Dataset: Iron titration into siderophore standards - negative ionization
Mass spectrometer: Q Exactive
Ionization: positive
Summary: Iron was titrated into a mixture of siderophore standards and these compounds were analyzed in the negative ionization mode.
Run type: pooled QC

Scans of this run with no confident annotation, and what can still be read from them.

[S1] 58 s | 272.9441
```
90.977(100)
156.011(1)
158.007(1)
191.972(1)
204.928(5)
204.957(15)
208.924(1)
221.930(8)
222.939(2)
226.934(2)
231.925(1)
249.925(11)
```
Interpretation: Reads as inorganic or metal-containing ion.

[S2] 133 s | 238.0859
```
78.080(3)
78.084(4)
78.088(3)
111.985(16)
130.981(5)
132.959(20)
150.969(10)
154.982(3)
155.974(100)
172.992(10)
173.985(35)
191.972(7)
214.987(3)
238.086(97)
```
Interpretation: Reads as inorganic or metal-containing ion.

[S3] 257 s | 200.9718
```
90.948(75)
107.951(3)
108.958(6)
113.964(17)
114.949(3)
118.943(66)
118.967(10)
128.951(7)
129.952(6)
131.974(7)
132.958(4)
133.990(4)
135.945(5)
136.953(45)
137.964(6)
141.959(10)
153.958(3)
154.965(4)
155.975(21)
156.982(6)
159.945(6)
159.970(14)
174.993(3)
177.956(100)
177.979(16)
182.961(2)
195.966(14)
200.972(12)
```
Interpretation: Reads as inorganic or metal-containing ion.

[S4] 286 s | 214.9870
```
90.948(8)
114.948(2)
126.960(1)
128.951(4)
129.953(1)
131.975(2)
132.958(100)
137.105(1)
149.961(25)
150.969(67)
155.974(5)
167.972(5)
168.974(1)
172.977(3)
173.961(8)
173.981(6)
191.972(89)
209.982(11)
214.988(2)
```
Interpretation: Reads as inorganic or metal-containing ion.

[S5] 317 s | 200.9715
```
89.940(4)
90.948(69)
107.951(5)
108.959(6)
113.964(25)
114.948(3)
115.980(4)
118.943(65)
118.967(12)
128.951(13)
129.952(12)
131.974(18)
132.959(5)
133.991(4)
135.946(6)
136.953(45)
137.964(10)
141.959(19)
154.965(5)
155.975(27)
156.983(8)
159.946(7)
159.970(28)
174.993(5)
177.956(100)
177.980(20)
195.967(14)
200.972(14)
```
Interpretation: Reads as inorganic or metal-containing ion.

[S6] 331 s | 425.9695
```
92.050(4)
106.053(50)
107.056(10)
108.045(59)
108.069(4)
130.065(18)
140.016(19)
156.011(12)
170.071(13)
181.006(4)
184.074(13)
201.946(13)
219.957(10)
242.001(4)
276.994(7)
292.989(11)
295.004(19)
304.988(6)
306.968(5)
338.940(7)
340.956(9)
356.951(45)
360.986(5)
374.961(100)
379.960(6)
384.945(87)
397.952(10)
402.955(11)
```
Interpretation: No confident formula. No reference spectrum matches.

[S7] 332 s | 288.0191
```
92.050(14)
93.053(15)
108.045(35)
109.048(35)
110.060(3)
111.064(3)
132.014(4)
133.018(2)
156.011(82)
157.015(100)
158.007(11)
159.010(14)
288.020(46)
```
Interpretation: Fragments: 156.011 C6H6NO2S+, 108.045 C6H6NO+, 92.050 C6H6N+. Ion formula C10H11ClN3O3S+; adduct and structure open.

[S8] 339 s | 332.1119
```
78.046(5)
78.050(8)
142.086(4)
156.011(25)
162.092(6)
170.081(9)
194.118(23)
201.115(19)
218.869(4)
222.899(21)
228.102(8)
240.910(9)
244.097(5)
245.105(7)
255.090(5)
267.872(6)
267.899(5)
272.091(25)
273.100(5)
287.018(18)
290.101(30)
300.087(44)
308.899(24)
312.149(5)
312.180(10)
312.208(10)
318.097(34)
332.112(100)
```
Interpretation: Neutral losses: CH4O to 300.087, C2H4O2 to 272.091. No confident formula. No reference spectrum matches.

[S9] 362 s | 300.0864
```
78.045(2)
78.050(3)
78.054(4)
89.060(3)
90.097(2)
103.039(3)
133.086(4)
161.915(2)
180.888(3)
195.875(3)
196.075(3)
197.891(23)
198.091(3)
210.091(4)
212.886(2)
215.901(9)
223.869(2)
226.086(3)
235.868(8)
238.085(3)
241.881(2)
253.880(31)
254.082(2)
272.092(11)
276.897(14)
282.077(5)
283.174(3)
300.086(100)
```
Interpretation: Neutral losses: H2O to 282.077, CO to 272.092. No confident formula. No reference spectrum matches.

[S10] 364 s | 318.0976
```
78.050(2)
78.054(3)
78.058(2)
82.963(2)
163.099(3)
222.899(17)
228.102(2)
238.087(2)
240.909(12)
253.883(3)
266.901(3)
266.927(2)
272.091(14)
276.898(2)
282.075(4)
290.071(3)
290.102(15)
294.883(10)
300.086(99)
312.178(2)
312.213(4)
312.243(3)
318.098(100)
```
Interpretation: Candidate ion formulas, none certain: C16H16NO6+ (score 0.85, explains 47%). Top candidate: [M+H]+ of C16H15NO6. If C16H16NO6+: fragment formulas: 300.086 C16H14NO5+, 290.102 C15H16NO5+, 282.075 C16H12NO4+, 272.091 C15H14NO4+. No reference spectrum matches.

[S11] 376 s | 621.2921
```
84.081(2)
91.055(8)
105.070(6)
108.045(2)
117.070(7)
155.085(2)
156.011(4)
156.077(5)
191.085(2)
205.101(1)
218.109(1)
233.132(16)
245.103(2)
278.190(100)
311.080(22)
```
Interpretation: No confident formula. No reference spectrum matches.

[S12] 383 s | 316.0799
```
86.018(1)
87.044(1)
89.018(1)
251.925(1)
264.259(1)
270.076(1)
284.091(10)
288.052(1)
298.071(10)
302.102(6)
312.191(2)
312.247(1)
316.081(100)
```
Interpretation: Neutral losses: H2O to 298.071. No confident formula. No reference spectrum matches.

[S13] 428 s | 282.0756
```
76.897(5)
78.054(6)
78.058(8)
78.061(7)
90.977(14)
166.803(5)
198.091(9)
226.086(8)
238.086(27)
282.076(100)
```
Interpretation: Neutral losses: CO2 to 238.086. Assigned ions: 238.086 C15H12NO2+, 226.086 C14H12NO2+, 198.091 C13H12NO+. Ion formula probably C16H12NO4+.

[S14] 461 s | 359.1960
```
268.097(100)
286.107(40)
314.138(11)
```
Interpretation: Neutral losses: C2H7N to 314.138. Fragments: 314.138 C18H20NO4+, 286.107 C16H16NO4+. Ion formula probably C20H27N2O4+. Some main peaks are unassigned, so the spectrum may be mixed.

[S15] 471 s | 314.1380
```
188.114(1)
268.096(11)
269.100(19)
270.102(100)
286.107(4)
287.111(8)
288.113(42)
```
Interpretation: Neutral losses: C2H6O to 268.096. Main product ions: 286.107 C16H16NO4+, 268.096 C16H14NO3+. Ion formula C18H20NO4+; adduct and structure open. Some main peaks are unassigned, so the spectrum may be mixed.

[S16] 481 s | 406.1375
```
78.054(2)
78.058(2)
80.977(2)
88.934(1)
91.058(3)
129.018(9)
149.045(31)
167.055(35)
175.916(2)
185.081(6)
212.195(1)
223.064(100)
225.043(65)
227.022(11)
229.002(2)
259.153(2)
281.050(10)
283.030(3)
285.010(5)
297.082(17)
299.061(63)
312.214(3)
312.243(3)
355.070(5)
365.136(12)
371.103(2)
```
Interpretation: Reads as siloxane background ion.

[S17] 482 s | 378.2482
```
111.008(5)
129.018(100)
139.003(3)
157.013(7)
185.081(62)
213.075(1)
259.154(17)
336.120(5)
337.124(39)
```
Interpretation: Peaks explained: 185.081 C9H13O4+, 129.018 C5H5O4+. Likely Tributyl citrate, CCCCOC(=O)CC(O)(CC(=O)OCCCC)C(=O)OCCCC (C18H32O7, [M+NH4]+).
Possible structures for C18H32O7 [M+NH4]+ (probability): Tributyl citrate, CCCCOC(=O)CC(O)(CC(=O)OCCCC)C(=O)OCCCC (76%); tris(2-methylpropyl) 2-hydroxypropane-1,2,3-tricarboxylate, CC(C)COC(=O)CC(O)(CC(=O)OCC(C)C)C(=O)OCC(C)C (4%); none of these (20%)

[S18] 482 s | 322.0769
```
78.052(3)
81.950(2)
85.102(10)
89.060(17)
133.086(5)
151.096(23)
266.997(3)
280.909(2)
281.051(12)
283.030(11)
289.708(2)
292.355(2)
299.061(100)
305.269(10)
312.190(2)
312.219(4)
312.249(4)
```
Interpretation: No confident formula. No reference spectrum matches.

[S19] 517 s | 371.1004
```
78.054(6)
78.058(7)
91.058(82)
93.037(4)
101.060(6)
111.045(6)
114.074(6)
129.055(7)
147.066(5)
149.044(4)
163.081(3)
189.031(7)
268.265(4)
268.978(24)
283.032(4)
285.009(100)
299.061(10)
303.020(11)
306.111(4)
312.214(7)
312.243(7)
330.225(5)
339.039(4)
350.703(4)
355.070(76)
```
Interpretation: No confident formula. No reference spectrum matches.

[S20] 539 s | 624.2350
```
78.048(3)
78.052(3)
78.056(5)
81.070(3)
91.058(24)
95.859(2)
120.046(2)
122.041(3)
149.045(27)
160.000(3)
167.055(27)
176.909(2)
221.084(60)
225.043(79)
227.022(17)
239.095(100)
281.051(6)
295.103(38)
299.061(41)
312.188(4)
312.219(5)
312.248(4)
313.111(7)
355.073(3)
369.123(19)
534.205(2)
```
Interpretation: Reads as siloxane background ion.

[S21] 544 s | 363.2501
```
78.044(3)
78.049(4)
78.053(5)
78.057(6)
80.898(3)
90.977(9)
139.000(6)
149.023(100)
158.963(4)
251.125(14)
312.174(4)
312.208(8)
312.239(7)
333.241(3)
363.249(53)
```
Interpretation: Fragments: 251.125 C12H20NaO4+, 139.000 C4H4NaO4+. C20H36NaO4+; most likely C20H36O4 as [M+Na]+. No structure assigned.
